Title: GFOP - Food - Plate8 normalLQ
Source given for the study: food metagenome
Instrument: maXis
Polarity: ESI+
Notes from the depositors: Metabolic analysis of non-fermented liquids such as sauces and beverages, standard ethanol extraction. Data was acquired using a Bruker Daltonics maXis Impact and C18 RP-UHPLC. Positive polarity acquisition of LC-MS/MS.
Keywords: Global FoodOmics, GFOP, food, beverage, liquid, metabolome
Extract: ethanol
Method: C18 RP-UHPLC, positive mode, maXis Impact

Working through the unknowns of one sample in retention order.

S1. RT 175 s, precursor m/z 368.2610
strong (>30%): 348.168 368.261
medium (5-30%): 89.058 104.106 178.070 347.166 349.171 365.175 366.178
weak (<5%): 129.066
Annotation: Fragments with one fitting formula: 104.106 C5H14NO+. No confident formula. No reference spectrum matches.

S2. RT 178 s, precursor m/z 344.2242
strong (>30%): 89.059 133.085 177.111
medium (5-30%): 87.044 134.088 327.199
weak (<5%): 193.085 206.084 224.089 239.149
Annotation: Precursor loses NH3 to 327.199. Fragments with one fitting formula: 89.059 C4H9O2+, 87.044 C4H7O2+. No confident formula. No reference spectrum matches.

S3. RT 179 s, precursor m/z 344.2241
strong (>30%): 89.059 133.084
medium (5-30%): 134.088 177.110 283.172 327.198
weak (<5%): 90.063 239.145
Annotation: Precursor loses NH3 to 327.198. Fragments with one fitting formula: 89.059 C4H9O2+. No confident formula. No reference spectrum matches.

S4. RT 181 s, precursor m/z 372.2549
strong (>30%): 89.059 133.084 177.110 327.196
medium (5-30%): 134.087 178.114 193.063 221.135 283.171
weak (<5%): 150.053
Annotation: Precursor loses C2H7N to 327.196. Fragments with one fitting formula: 89.059 C4H9O2+. No confident formula. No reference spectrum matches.

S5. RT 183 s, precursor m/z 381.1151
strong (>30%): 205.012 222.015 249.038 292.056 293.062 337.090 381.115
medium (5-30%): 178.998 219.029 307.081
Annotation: No confident formula. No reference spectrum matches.

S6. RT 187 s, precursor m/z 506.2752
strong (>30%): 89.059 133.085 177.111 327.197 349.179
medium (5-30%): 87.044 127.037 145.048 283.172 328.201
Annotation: Fragments with one fitting formula: 89.059 C4H9O2+, 87.044 C4H7O2+. No confident formula. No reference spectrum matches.

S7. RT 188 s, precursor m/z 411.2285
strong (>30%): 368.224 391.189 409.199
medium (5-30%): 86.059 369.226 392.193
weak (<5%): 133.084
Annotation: Precursor loses HNCO to 368.224. Fragments with one fitting formula: 86.059 C4H8NO+. No confident formula. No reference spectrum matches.

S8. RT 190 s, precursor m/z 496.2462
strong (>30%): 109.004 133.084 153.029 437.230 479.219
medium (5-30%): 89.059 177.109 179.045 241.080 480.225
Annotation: Precursor loses NH3 to 479.219. Fragments with one fitting formula: 153.029 C6H5N2O3+, 89.059 C4H9O2+. No confident formula. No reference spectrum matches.

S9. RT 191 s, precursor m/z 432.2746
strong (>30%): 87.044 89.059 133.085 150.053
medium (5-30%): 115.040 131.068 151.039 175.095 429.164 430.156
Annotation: Fragments with one fitting formula: 115.040 C5H7O3+, 89.059 C4H9O2+, 87.044 C4H7O2+. No confident formula. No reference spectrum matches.

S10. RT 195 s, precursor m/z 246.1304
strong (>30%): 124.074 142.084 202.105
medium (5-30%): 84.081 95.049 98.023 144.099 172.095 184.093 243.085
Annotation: Fragments with one fitting formula: 84.081 C5H10N+. No confident formula. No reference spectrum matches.

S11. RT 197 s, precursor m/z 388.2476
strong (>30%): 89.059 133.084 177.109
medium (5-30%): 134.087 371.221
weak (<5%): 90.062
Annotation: Precursor loses NH3 to 371.221. Fragments with one fitting formula: 89.059 C4H9O2+. No confident formula. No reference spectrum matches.

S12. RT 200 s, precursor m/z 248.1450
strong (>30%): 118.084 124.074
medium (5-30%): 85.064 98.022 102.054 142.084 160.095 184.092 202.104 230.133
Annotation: Precursor loses C2H6O to 202.104. No confident formula. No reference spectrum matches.

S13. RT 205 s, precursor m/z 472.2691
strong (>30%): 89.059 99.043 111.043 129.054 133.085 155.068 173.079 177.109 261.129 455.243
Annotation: Precursor loses NH3 to 455.243. Fragments with one fitting formula: 89.059 C4H9O2+. No confident formula. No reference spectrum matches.

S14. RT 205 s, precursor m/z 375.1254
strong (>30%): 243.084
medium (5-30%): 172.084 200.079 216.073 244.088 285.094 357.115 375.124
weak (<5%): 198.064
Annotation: Precursor loses H2O to 357.115, C5H8O4 to 243.084. No confident formula. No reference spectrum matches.

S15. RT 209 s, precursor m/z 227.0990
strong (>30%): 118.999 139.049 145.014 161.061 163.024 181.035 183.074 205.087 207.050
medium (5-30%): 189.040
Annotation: No confident formula. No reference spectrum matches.

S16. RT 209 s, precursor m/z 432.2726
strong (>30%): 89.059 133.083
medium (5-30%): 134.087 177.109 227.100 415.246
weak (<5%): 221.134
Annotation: Precursor loses NH3 to 415.246. Fragments with one fitting formula: 89.059 C4H9O2+. No confident formula. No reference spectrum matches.

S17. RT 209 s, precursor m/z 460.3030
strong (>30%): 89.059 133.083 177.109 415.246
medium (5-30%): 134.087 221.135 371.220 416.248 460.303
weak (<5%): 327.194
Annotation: Precursor loses C2H7N to 415.246. Fragments with one fitting formula: 89.059 C4H9O2+. No confident formula. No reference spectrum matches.

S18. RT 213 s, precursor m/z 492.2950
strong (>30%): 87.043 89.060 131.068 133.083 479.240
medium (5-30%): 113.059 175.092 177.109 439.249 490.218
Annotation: Fragments with one fitting formula: 89.060 C4H9O2+, 87.043 C4H7O2+. No confident formula. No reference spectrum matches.

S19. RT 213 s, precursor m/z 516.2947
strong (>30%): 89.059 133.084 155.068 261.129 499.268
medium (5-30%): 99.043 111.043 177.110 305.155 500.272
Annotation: Precursor loses NH3 to 499.268. Fragments with one fitting formula: 89.059 C4H9O2+. No confident formula. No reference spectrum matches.

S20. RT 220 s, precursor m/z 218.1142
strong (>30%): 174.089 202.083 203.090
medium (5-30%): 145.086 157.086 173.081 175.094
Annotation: Fragments with one fitting formula: 157.086 C8H13O3+. Tentative formulas, best first: C8H16N3O4+ 0.20. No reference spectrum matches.

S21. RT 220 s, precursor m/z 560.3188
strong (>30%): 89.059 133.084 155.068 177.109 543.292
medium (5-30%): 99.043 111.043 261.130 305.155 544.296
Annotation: Precursor loses NH3 to 543.292. Fragments with one fitting formula: 89.059 C4H9O2+. No confident formula. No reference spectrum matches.

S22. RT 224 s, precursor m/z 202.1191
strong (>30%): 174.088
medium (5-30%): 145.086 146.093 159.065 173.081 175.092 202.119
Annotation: Precursor loses C2H4 to 174.088. Fragments with one fitting formula: 145.086 C7H13O3+. No confident formula. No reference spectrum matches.

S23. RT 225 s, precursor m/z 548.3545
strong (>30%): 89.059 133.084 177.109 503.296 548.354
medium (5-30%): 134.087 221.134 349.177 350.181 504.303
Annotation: Precursor loses C2H7N to 503.296. Fragments with one fitting formula: 89.059 C4H9O2+. No confident formula. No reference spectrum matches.

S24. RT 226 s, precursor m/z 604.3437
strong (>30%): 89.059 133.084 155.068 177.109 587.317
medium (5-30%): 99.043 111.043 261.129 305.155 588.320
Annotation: Precursor loses NH3 to 587.317. Fragments with one fitting formula: 89.059 C4H9O2+. No confident formula. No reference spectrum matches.

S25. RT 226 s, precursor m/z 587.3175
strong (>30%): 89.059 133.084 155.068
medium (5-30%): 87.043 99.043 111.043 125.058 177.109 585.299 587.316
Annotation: Fragments with one fitting formula: 89.059 C4H9O2+, 87.043 C4H7O2+. No confident formula. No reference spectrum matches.

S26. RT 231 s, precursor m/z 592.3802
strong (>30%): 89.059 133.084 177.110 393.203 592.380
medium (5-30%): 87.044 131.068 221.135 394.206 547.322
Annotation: Precursor loses C2H7N to 547.322. Fragments with one fitting formula: 89.059 C4H9O2+, 87.044 C4H7O2+. No confident formula. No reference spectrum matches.

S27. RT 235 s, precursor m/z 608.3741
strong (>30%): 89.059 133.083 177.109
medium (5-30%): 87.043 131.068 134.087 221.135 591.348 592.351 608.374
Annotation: Precursor loses NH3 to 591.348. Fragments with one fitting formula: 89.059 C4H9O2+, 87.043 C4H7O2+. No confident formula. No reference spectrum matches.

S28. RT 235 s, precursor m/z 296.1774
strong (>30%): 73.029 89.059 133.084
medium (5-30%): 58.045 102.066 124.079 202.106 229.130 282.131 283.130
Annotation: Fragments with one fitting formula: 102.066 C3H8N3O+, 89.059 C4H9O2+, 73.029 C3H5O2+. No confident formula. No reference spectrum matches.

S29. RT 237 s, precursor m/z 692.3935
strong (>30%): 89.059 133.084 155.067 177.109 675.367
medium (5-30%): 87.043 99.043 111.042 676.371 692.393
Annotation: Precursor loses NH3 to 675.367. Fragments with one fitting formula: 89.059 C4H9O2+, 87.043 C4H7O2+. No confident formula. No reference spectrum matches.

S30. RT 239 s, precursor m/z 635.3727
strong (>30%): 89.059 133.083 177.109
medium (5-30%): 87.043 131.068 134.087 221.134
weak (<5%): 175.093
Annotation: Fragments with one fitting formula: 89.059 C4H9O2+, 87.043 C4H7O2+. No confident formula. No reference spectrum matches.
